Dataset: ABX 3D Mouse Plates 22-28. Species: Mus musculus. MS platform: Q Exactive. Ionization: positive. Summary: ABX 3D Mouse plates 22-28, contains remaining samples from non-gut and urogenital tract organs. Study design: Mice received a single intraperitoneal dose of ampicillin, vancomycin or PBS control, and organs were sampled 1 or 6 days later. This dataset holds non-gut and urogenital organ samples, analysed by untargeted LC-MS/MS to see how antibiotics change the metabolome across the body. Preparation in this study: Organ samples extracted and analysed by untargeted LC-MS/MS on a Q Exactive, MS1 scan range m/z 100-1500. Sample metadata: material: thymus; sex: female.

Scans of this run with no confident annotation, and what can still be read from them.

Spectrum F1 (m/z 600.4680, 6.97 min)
89.060 999 C4H9O2+
133.086 627 C6H13O3+
177.112 201 C8H17O4+
184.073 73
415.253 94 C18H39O10+
-> [M+NH4]+ of C30H62O10; probably Polidocanol, CCCCCCCCCCCCOCCOCCOCCOCCOCCOCCOCCOCCOCCO or a near isomer.
Chance of each structure for C30H62O10 [M+NH4]+: Polidocanol, CCCCCCCCCCCCOCCOCCOCCOCCOCCOCCOCCOCCOCCO 85%; something else 15%

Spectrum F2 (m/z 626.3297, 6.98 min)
57.070 124 C4H9+
85.101 97 C6H13+
86.097 190 C5H12N+
95.086 110 C7H11+
101.023 140 C4H5O3+
175.060 129 C7H11O5+
184.073 999 C5H15NO4P+
185.077 240
341.305 216 C21H41O3+
441.320 477 C25H45O6+
-> A weak lead: PS 22:1;O2, C28H52NO12P, [M+H]+.

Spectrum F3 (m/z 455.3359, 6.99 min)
57.070 612 C4H9+
71.086 563 C5H11+
81.070 265 C6H9+
85.101 309 C6H13+
87.044 999 C4H7O2+
95.086 404 C7H11+
109.101 247 C8H13+
115.039 772 C5H7O3+
341.305 294 C21H41O3+
455.337 682 precursor
-> Best ion formula, uncertain: C26H47O6+.

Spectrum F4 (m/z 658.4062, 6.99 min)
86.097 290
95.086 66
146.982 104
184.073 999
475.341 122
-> Low-mass fragments fit 95.086 C7H11+, 86.097 C5H12N+.

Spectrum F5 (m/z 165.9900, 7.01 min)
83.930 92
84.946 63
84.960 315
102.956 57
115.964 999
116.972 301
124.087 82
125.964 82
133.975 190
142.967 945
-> Reads as inorganic or metal-containing ion.

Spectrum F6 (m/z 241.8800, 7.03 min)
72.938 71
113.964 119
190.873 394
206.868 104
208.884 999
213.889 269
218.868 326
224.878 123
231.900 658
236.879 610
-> Reads as inorganic or metal-containing ion.

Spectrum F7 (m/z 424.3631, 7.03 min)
57.070 78 C4H9+
85.029 118 C4H5O2+
89.060 999
133.086 775
151.097 71 C6H15O4+
177.112 104
184.073 129
239.149 731 C10H23O6+
-> [M+NH4]+ of C22H46O6; probably Laureth-5, CCCCCCCCCCCCOCCOCCOCCOCCOCCO or a near isomer. Likely class: Organooxygen compounds.
Chance of each structure for C22H46O6 [M+NH4]+: Laureth-5, CCCCCCCCCCCCOCCOCCOCCOCCOCCO 48%; CCCCCCCCCCC(C)OCCOCCOCCOCCOCCO 17%; CCCCCCCCCC(CC)OCCOCCOCCOCCOCCO 9%; CCCCCCCC(CCCC)OCCOCCOCCOCCOCCO 4%; something else 22%

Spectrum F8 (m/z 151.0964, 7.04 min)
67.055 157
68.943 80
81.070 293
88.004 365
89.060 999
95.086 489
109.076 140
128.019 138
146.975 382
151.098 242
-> Likely Triethylene glycol, OCCOCCOCCO (C6H14O4, [M+H]+).

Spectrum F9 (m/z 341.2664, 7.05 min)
57.070 242 C4H9+
67.055 37 C5H7+
69.070 43 C5H9+
71.086 181 C5H11+
81.070 97 C6H9+
83.086 28 C6H11+
85.101 110 C6H13+
95.086 91 C7H11+
97.101 47 C7H13+
341.267 999 precursor
-> [M+Na]+ of C18H38O4; a weak lead is Triethylene Glycol Monododecyl Ether, CCCCCCCCCCCCOCCOCCOCCO or something close to it. Another ion of the same compound would help confirm this.

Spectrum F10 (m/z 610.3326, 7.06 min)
57.070 166 C4H9+
71.086 190 C5H11+
81.070 126 C6H9+
85.029 758 C4H5O2+
85.101 145 C6H13+
95.086 213 C7H11+
97.101 173 C7H13+
184.073 594 C5H15NO4P+
425.327 999 C25H45O5+
426.330 142
-> A weak lead: PS 22:1;O, C28H52NO11P, [M+H]+.

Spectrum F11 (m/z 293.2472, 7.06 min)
67.055 655 C5H7+
81.070 999 C6H9+
93.070 149 C7H9+
95.086 980 C7H11+
107.086 161 C8H11+
109.101 522 C8H13+
121.101 170 C9H13+
123.117 300 C9H15+
137.132 156 C10H17+
293.247 268 precursor
-> A weak lead: FA 18:3 methyl ester, C19H32O2, [M+H]+.

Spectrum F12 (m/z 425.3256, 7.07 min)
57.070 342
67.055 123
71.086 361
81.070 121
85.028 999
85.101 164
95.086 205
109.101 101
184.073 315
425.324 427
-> Formula candidates: C25H45O5+, score 0.88. Top candidate: [M+H]+ of C25H44O5. If C25H45O5+: main product ions: 109.101 C8H13+, 95.086 C7H11+, 85.101 C6H13+, 85.028 C4H5O2+, 81.070 C6H9+, 71.086 C5H11+, 67.055 C5H7+, 57.070 C4H9+.

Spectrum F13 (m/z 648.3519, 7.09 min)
57.070 175 C4H9+
71.086 143 C5H11+
81.034 999 C5H5O+
81.070 108 C6H9+
86.097 140 C5H12N+
95.086 133 C7H11+
97.101 67 C7H13+
109.101 126 C8H13+
184.073 988 C5H15NO4P+
463.342 698 C28H47O5+
-> A weak lead: PS 25:3;O, C31H54NO11P, [M+H]+.

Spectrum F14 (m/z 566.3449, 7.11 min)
84.081 54 C5H10N+
85.029 44 C4H5O2+
101.023 111 C4H5O3+
175.060 180 C7H11O5+
184.073 198 C5H15NO4P+
294.315 727 C20H40N+
294.347 55
295.318 48
392.293 999 C20H43NO4P+
393.297 117
-> A weak lead: PE O-22:2;O2, C27H52NO9P, [M+H]+.

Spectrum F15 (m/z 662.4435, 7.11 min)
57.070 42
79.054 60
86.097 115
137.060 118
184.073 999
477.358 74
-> Low-mass fragments fit 86.097 C5H12N+, 79.054 C6H7+.

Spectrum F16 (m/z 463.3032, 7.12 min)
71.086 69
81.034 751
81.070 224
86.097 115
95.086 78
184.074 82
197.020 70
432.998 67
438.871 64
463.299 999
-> Low-mass fragments fit 95.086 C7H11+, 86.097 C5H12N+, 81.070 C6H9+, 81.034 C5H5O+, 71.086 C5H11+.

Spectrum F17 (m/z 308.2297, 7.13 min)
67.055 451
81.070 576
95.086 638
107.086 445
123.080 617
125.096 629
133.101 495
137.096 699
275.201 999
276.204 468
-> Low-mass fragments fit 125.096 C8H13O+, 107.086 C8H11+, 95.086 C7H11+, 81.070 C6H9+, 67.055 C5H7+.

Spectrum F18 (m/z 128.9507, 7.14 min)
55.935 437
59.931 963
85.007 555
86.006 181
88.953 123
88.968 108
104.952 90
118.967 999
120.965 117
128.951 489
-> Reads as inorganic or metal-containing ion.

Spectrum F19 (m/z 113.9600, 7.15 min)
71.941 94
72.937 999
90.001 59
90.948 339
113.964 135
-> Reads as inorganic or metal-containing ion.

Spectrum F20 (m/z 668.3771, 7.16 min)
57.070 244 C4H9+
69.070 350 C5H9+
71.086 222 C5H11+
95.086 213 C7H11+
125.059 253 C7H9O2+
143.070 720 C7H11O3+
184.072 249 C5H15NO4P+
341.305 198 C21H41O3+
483.368 999 C28H51O6+
484.371 227
-> A weak lead: PS 25:1;O2, C31H58NO12P, [M+H]+.

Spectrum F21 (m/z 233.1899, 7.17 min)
84.960 147
93.070 154 C7H9+
95.086 109 C7H11+
107.086 87 C8H11+
119.086 92 C9H11+
121.101 95 C9H13+
135.117 101 C10H15+ (loss of C6H10O)
194.911 280
215.179 151 C16H23+ (loss of H2O)
233.190 999 precursor
-> The ion is C16H25O+.
Chance of each structure for C16H24O [M+H]+: CC1=CCC(C2OCC3CC=C(C)C2C3)CC1 10%; something else 90%

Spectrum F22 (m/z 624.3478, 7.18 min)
57.070 195 C4H9+
71.049 560 C4H7O+
71.086 195 C5H11+
81.070 126 C6H9+
85.101 113 C6H13+
95.086 146 C7H11+
99.044 393 C5H7O2+
184.074 283 C5H15NO4P+
439.342 999 C26H47O5+
440.345 170
-> A weak lead: PS 23:1;O, C29H54NO11P, [M+H]+.

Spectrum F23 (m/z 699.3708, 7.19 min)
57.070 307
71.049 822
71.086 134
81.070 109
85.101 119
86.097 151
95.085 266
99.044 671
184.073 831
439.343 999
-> Formula candidates: C41H49F2N4O4+, score 0.48. Low-mass fragments fit 99.044 C5H7O2+, 95.085 C7H11+, 86.097 C5H12N+, 85.101 C6H13+, 81.070 C6H9+, 71.086 C5H11+, 71.049 C4H7O+, 57.070 C4H9+.

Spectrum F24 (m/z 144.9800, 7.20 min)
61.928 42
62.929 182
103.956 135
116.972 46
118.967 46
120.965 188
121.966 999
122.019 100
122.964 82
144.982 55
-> Reads as inorganic or metal-containing ion.

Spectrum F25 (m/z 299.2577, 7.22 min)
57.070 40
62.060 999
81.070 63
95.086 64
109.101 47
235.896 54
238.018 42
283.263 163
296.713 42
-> Best ion formula, uncertain: C18H35O3+. Another ion of the same compound would help confirm this. Some main peaks are unassigned, so the spectrum may be mixed.

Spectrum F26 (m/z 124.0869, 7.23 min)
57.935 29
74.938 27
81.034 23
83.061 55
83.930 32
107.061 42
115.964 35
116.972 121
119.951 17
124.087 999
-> The ion is C6H10N3+.

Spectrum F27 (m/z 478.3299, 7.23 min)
57.070 131 C4H9+
71.086 90 C5H11+
86.097 999 C5H12N+
95.086 106 C7H11+
125.000 269 C2H6O4P+
137.060 152 C8H9O2+
163.015 241 C5H8O4P+
184.073 140 C5H15NO4P+
419.255 106 C21H40O6P+ (loss of C3H9N)
478.328 702 precursor
-> Probably LPC 16:0, C24H50NO7P, as [M+H-H2O]+.

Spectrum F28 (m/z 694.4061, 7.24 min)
86.097 246 C5H12N+
146.982 187 C2H5NaO4P+
184.073 999
185.077 47
511.337 106
-> Best ion formula, uncertain: C35H62NNaO9P+.

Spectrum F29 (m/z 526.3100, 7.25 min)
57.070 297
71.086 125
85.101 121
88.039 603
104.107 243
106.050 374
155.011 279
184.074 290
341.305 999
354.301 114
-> Low-mass fragments fit 106.050 C3H8NO3+, 104.107 C5H14NO+, 88.039 C3H6NO2+, 85.101 C6H13+, 71.086 C5H11+, 57.070 C4H9+. Possible markers: 104.107 (choline).

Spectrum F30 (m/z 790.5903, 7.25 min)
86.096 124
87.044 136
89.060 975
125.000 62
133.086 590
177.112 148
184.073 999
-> Low-mass fragments fit 133.086 C6H13O3+, 89.060 C4H9O2+, 87.044 C4H7O2+, 86.096 C5H12N+. Possible markers: 133.086 (polyethylene glycol unit), 89.060 (polyethylene glycol unit).
